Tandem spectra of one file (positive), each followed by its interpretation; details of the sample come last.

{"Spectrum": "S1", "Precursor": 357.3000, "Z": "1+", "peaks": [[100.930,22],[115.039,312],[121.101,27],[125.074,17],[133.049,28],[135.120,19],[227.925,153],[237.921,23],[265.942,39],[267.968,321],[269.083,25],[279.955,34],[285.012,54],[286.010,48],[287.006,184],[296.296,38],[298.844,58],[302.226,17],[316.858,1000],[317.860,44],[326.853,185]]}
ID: Ion formula probably C21H41O4+. Much of the strong signal is not assigned to this ion. Retention time: 1953 s.

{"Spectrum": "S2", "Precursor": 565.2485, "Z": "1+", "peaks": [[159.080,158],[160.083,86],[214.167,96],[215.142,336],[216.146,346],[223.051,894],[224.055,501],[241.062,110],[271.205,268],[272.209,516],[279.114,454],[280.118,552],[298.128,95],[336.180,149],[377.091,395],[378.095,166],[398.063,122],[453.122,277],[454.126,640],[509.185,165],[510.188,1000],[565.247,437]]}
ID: Mass differences fit C4H8 to 509.185. No formula scored well. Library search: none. Retention time: 1991 s.

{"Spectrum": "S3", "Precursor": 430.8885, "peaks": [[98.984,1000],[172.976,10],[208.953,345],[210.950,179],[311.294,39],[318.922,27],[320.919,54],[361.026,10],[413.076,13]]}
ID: Reads as inorganic or metal-containing ion. (p = 0.80). Retention time: 2053 s.

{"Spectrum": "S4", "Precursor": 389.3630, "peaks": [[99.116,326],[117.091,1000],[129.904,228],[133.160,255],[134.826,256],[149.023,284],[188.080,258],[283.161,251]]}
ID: Ion formula probably C23H49O4+. Retention time: 1907 s.

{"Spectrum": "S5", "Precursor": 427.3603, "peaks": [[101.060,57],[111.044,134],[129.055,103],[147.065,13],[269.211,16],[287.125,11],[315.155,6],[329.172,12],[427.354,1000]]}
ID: Fragments with one fitting formula: 129.055 C6H9O3+, 111.044 C6H7O2+, 101.060 C5H9O2+. No formula scored well. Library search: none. Retention time: 1960 s.

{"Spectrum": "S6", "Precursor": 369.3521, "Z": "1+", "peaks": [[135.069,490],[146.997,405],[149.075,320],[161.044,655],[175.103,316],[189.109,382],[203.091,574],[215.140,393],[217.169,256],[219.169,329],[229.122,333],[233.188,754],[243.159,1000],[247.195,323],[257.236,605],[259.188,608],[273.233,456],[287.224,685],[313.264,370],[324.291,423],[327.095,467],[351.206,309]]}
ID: The ion is C27H45+. A better scan would help confirm this. Much of the strong signal is not assigned to this ion. Retention time: 1916 s.

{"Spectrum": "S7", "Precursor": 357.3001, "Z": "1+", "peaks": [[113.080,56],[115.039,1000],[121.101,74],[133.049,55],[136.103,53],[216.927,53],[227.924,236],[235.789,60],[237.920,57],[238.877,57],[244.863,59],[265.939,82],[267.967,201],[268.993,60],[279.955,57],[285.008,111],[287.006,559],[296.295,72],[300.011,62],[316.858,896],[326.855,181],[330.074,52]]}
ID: Ion formula probably C21H41O4+. Much of the strong signal is not assigned to this ion. Retention time: 2059 s.

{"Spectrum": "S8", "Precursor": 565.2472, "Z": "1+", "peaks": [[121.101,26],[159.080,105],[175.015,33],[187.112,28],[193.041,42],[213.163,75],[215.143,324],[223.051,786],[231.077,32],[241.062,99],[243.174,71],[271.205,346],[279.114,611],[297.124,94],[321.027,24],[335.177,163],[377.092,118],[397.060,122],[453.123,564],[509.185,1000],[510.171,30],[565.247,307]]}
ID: Ion formula probably C29H43O7P2+. (p = 0.58). Retention time: 2004 s.
Annotated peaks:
- 565.247 precursor
- 509.185 C25H35O7P2+ (C4H8 lost)
- 453.123 C21H27O7P2+
- 397.060 C17H19O7P2+
- 377.092 C15H23O7P2+
- 335.177 C19H28O3P+
- 297.124 C15H22O4P+
- 279.114 C15H20O3P+
- 271.205 C19H27O+
- 243.174 C17H23O+
- 241.062 C11H14O4P+
- 223.051 C11H12O3P+
- 215.143 C15H19O+
- 213.163 C16H21+
- 159.080 C11H11O+

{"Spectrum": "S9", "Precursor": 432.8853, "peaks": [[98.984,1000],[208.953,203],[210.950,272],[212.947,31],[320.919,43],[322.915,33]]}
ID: Reads as inorganic or metal-containing ion. (p = 0.80). Retention time: 1945 s.

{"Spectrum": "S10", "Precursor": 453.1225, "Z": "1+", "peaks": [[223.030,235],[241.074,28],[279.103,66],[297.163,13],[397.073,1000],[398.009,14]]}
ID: Tentative formulas, best first: C22H21N4O5S+ 0.35. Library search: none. Retention time: 2005 s.

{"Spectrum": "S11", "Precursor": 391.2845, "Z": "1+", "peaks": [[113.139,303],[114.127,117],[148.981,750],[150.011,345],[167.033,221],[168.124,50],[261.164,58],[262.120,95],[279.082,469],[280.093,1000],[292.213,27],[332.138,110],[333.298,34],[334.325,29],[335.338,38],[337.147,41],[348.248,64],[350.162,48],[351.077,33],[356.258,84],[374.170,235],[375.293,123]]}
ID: Fragments with one fitting formula: 168.124 C7H14N5+, 114.127 C7H16N+. No formula scored well. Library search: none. Retention time: 1942 s.

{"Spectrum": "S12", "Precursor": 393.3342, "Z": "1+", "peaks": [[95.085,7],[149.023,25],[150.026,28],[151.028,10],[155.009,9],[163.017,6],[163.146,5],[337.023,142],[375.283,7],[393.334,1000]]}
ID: Ion formula probably C23H46NaO3+. Another ion of the same compound would help confirm this. Retention time: 2036 s.

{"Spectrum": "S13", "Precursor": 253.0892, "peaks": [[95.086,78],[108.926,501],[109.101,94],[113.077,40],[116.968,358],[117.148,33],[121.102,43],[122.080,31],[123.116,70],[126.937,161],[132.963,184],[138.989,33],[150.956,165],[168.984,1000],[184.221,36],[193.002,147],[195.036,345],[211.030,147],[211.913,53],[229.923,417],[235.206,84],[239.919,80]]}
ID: Fragments with one fitting formula: 109.101 C8H13+, 95.086 C7H11+. No formula scored well. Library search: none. Retention time: 1922 s.

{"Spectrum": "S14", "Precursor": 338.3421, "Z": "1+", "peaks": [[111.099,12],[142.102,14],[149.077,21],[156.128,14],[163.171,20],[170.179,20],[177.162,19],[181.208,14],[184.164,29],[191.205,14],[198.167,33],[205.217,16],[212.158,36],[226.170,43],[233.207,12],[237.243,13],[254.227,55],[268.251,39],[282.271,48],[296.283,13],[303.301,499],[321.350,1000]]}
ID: The ion is C22H44NO+. A better scan would help confirm this. Much of the strong signal is not assigned to this ion. Retention time: 2049 s.

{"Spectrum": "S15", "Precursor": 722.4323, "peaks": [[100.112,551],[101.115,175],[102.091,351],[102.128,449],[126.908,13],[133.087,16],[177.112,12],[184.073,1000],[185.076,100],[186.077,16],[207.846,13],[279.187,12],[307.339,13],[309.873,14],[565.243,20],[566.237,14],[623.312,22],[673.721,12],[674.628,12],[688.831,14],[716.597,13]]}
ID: Fragments with one fitting formula: 102.128 C6H16N+, 102.091 C5H12NO+, 100.112 C6H14N+. No formula scored well. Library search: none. Retention time: 2009 s.

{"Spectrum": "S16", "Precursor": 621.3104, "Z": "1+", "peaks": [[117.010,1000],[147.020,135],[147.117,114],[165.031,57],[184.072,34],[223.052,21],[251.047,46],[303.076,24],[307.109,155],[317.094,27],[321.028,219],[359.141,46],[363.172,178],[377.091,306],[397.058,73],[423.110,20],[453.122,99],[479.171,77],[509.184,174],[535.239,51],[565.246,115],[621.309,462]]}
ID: Mass differences fit C4H8 to 565.246. Fragments with one fitting formula: 147.117 C11H15+. No formula scored well. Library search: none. Retention time: 1920 s.

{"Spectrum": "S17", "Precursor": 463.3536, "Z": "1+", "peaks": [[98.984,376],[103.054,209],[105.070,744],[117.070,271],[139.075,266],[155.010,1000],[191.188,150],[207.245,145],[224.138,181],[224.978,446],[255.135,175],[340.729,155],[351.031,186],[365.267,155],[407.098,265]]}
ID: Fragments with one fitting formula: 117.070 C9H9+, 105.070 C8H9+, 103.054 C8H7+. No formula scored well. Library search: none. Retention time: 1893 s.

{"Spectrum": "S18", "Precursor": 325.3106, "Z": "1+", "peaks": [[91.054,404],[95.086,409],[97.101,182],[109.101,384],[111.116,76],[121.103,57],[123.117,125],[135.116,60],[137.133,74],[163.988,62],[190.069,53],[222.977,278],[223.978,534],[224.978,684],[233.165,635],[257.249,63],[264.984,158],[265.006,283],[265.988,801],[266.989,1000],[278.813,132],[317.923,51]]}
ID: Ion formula probably C21H41O2+. This spectrum alone may not be enough to confirm it. Retention time: 1912 s.

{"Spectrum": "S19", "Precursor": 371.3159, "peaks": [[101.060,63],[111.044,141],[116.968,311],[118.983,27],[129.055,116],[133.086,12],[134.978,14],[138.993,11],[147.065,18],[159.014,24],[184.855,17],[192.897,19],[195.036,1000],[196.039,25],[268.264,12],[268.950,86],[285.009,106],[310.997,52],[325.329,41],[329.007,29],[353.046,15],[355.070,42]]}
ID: The ion is C22H43O4+. Much of the strong signal is not assigned to this ion. Retention time: 2060 s.

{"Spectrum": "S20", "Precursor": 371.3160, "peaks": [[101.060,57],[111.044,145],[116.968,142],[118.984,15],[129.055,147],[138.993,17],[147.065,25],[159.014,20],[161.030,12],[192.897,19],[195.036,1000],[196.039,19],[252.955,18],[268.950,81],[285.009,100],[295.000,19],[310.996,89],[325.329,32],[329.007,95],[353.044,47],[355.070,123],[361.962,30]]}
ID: The ion is C22H43O4+. Much of the strong signal is not assigned to this ion. Retention time: 1959 s.

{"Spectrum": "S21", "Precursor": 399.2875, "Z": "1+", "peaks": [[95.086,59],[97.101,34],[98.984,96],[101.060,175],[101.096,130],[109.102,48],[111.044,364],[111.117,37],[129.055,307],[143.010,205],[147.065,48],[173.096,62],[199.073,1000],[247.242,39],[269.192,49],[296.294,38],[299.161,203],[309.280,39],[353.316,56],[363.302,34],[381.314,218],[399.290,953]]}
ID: Fragments with one fitting formula: 129.055 C6H9O3+, 111.044 C6H7O2+, 101.096 C6H13O+, 101.060 C5H9O2+, 95.086 C7H11+. Tentative formulas, best first: C24H40NaO3+ 0.33. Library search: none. Retention time: 1910 s.

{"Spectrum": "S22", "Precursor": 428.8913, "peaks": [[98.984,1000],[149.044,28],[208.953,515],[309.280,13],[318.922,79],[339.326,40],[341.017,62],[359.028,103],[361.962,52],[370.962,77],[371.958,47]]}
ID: Likely Tris(1,3-dichloro-2-propyl) phosphate, O=P(OC(CCl)CCl)(OC(CCl)CCl)OC(CCl)CCl or a close isomer (C9H15Cl6O4P, [M+H]+). (p = 0.77). Retention time: 1964 s.
Candidates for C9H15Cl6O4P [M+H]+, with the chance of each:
- Tris(1,3-dichloro-2-propyl) phosphate, O=P(OC(CCl)CCl)(OC(CCl)CCl)OC(CCl)CCl: 40%
- none of these: 60%
Annotated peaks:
- 208.953 C3H8Cl2O4P+

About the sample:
Source: Homo sapiens
MS platform: LTQ Orbitrap Velos
Time: 48 h
Extract: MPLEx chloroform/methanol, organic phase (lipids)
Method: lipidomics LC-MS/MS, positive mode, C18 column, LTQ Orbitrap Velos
Treatment: mock infection
Material: cultured lung cells, lipid extract
Strain: Calu-3
Title: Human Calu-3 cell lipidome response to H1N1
Keywords: omics, lipidomics, H7N9
